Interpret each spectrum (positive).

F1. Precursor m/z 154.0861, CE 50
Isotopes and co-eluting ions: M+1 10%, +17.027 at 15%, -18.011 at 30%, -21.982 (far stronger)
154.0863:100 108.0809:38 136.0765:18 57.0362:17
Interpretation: Ion C8H12NO2+, likely [M+H]+ of C8H11NO2; structure open. RT 17.5 min.
Peaks:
108.0809: C7H10N+ (CH2O2 lost)
136.0765: C8H10NO+ (H2O lost)
154.0863: C8H12NO2+ (precursor)

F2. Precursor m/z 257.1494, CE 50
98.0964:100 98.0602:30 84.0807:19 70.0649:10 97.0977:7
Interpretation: Ion C12H21N2O4+, likely [M+H]+ of C12H20N2O4; structure open. Class: Carboxylic acids and derivatives. The spectrum may be mixed. RT 17.5 min.
Peaks:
70.0649: C4H8N+ (C8H13NO4 lost)
84.0807: C5H10N+ (C7H11NO4 lost)
98.0602: C5H8NO+ (C7H13NO3 lost)
98.0964: C6H12N+ (C6H9NO4 lost)
Chance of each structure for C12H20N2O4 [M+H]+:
CCC(C)C(NC(=O)CN1CCCC1=O)C(=O)O, p=0.10
CC(C)CC(NC(=O)C1CCCN1C=O)C(=O)O (in silico), p=0.06
CCC(C)C(NC(=O)C1CCCN1C=O)C(=O)O (in silico), p=0.05
CC(C)CC(NC(=O)CN1CCCC1=O)C(=O)O, p=0.03
something else, p=0.76

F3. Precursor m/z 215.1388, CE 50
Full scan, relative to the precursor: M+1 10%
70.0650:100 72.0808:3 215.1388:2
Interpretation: Likely H-Pro-Val-OH, CC(C)C(NC(=O)C1CCCN1)C(=O)O or a close isomer (C10H18N2O3, [M+H]+). Class: Carboxylic acids and derivatives. RT 17.5 min.
Peaks:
70.0650: C4H8N+ (C6H11NO3 lost)
215.1388: C10H19N2O3+ (precursor)
Chance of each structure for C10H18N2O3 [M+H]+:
H-Pro-Val-OH, CC(C)C(NC(=O)C1CCCN1)C(=O)O, p=0.78
something else, p=0.22

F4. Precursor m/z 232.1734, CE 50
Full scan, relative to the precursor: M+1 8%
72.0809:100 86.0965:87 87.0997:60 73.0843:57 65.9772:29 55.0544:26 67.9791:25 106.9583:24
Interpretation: Tentatively ValylIsoleucine, CCC(C)C(NC(=O)C(N)C(C)C)C(=O)O or a related isomer (C11H22N2O3, [M+H]+). Class: Carboxylic acids and derivatives. The selected precursor is its M+1 isotope peak. RT 17.5 min.

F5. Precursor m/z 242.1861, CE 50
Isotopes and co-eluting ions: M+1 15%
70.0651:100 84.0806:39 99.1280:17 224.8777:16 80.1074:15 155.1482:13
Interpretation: Ion formula probably C12H24N3O2+. RT 17.5 min.
Peaks:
70.0651: C4H8N+ (C8H16N2O2 lost)
84.0806: C5H10N+ (C7H14N2O2 lost)

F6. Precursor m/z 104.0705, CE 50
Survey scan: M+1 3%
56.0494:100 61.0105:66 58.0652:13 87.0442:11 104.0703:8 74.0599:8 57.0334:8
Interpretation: Ion C4H10NO2+, likely [M+H]+ of C4H9NO2; structure open. RT 17.5 min.
Peaks:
56.0494: C3H6N+ (CH4O2 lost)
57.0334: C3H5O+ (CH5NO lost)
58.0652: C3H8N+ (CH2O2 lost)
74.0599: C3H8NO+ (CH2O lost)
87.0442: C4H7O2+ (NH3 lost)
104.0703: C4H10NO2+ (precursor)
Chance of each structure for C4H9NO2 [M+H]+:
(3-aminooxetan-3-yl)methanol, NC1(CO)COC1, p=0.11
something else, p=0.89

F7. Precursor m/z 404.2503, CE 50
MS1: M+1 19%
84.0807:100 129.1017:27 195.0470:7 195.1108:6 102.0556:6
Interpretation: Tentatively lysylglutamyllysine, NCCCCC(N)C(=O)NC(CCC(=O)O)C(=O)NC(CCCCN)C(=O)O or a related isomer (C17H33N5O6, [M+H]+). Class: Polypeptides. This scan alone may not settle the call. RT 17.5 min.
Peaks:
84.0807: C5H10N+
102.0556: C4H8NO2+
129.1017: C6H13N2O+
Chance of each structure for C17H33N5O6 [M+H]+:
lysylglutamyllysine, NCCCCC(N)C(=O)NC(CCC(=O)O)C(=O)NC(CCCCN)C(=O)O, p=0.60
glutamyllysyllysine, NCCCCC(NC(=O)C(CCCCN)NC(=O)C(N)CCC(=O)O)C(=O)O, p=0.04
something else, p=0.36

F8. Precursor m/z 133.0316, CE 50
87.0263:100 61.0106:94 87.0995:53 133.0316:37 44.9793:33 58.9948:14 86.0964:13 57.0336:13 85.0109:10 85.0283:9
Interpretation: Neutral losses: CH2O2 to 87.0263. Fragments with one fitting formula: 85.0283 C4H5O2+, 57.0336 C3H5O+. The spectrum may be mixed. RT 17.5 min.

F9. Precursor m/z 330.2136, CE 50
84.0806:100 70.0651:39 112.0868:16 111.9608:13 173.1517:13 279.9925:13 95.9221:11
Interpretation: Ion C14H28N5O4+, likely [M+H]+ of C14H27N5O4; structure open. RT 17.5 min.
Peaks:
70.0651: C4H8N+
84.0806: C5H10N+
112.0868: C5H10N3+

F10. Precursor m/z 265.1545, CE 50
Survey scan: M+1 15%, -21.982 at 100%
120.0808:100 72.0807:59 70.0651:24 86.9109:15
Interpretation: Ion C14H21N2O3+, likely [M+H]+ of C14H20N2O3; structure open. Class: Carboxylic acids and derivatives. RT 17.5 min.
Peaks:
70.0651: C4H8N+ (C10H13NO3 lost)
72.0807: C4H10N+ (C10H11NO3 lost)
120.0808: C8H10N+ (C6H11NO3 lost)
Chance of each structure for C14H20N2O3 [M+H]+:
Valylphenylalanine, CC(C)C(N)C(=O)NC(Cc1ccccc1)C(=O)O, p=0.22
Phenylalanylvaline, CC(C)C(NC(=O)C(N)Cc1ccccc1)C(=O)O, p=0.05
something else, p=0.73

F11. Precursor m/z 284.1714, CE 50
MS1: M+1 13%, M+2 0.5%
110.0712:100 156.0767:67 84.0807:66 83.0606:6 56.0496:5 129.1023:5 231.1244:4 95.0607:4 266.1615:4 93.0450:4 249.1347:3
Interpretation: Tentatively Histidinyl-Lysine, NCCCCC(NC(=O)C(N)Cc1c[nH]cn1)C(=O)O or a related isomer (C12H21N5O3, [M+H]+). Class: Carboxylic acids and derivatives. RT 17.5 min.
Peaks:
56.0496: C3H6N+
83.0606: C4H7N2+
84.0807: C5H10N+
95.0607: C5H7N2+ (C7H15N3O3 lost)
110.0712: C5H8N3+ (C7H14N2O3 lost)
129.1023: C6H13N2O+ (C6H9N3O2 lost)
156.0767: C6H10N3O2+ (C6H12N2O lost)
231.1244: C12H15N4O+ (2 H2O + NH3 lost)
Chance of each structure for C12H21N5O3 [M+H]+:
Histidinyl-Lysine, NCCCCC(NC(=O)C(N)Cc1c[nH]cn1)C(=O)O, p=0.33
lysylhistidine, NCCCCC(N)C(=O)NC(Cc1cnc[nH]1)C(=O)O, p=0.14
something else, p=0.53

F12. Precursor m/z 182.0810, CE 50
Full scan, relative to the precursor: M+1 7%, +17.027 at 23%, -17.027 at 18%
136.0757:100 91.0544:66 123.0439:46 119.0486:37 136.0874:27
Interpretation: Tentatively Tyrosine, NC(Cc1ccc(O)cc1)C(=O)O or a related isomer (C9H11NO3, [M+H]+). RT 17.5 min.
Peaks:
91.0544: C7H7+ (C2H5NO3 lost)
119.0486: C8H7O+ (CH5NO2 lost)
123.0439: C7H7O2+ (C2H5NO lost)
136.0757: C8H10NO+ (CH2O2 lost)
Chance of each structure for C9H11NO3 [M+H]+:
Tyrosine, NC(Cc1ccc(O)cc1)C(=O)O, p=0.37
3-Hydroxyphenylalanine, NC(Cc1cccc(O)c1)C(=O)O, p=0.05
something else, p=0.58

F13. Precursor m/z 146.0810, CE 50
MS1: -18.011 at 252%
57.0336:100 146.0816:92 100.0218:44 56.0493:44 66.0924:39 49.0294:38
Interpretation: Ion C6H12NO3+, likely [M+H]+ of C6H11NO3; structure open. RT 17.5 min.
Peaks:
56.0493: C3H6N+ (C3H6O3 lost)
57.0336: C3H5O+ (C3H7NO2 lost)
146.0816: C6H12NO3+ (precursor)

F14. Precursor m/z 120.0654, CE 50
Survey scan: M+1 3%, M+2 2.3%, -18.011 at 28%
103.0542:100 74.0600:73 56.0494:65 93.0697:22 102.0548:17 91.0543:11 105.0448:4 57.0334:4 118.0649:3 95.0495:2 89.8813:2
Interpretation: Composition C4H10NO3+; not identified further. Class: Carboxylic acids and derivatives. RT 17.5 min.
Peaks:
56.0494: C3H6N+ (CH2O2 + H2O lost)
57.0334: C3H5O+ (CH5NO2 lost)
74.0600: C3H8NO+ (CH2O2 lost)
102.0548: C4H8NO2+ (H2O lost)

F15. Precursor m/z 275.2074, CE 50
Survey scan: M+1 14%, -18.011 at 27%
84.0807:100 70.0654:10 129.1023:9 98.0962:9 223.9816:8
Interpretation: Ion C12H27N4O3+, likely [M+H]+ of C12H26N4O3; structure open. Class: Carboxylic acids and derivatives. RT 17.5 min.
Peaks:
70.0654: C4H8N+
84.0807: C5H10N+ (C7H17N3O3 lost)
98.0962: C6H12N+ (C6H15N3O3 lost)
129.1023: C6H13N2O+ (C6H14N2O2 lost)

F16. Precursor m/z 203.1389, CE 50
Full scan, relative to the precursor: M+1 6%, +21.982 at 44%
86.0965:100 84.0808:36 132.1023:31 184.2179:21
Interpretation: Ion C9H19N2O3+, likely [M+H]+ of C9H18N2O3; structure open. Class: Carboxylic acids and derivatives. RT 17.5 min.
Peaks:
84.0808: C5H10N+ (C4H9NO3 lost)
86.0965: C5H12N+ (C4H7NO3 lost)
132.1023: C6H14NO2+ (C3H5NO lost)
Chance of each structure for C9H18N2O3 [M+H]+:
Ala-Ile, CCC(C)C(NC(=O)C(C)N)C(=O)O, p=0.30
Ala-Leu, CC(C)CC(NC(=O)C(C)N)C(=O)O, p=0.10
H-Beta-Ala-Leu-OH, CC(C)CC(NC(=O)CCN)C(=O)O, p=0.04
something else, p=0.56

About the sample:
Species: Escherichia coli
Mass spectrometer: Thermo Orbitrap Exploris 240
Time: 2 h
Material: culture supernatant
Dose: 4x MIC
Strain: clinical isolate
Study: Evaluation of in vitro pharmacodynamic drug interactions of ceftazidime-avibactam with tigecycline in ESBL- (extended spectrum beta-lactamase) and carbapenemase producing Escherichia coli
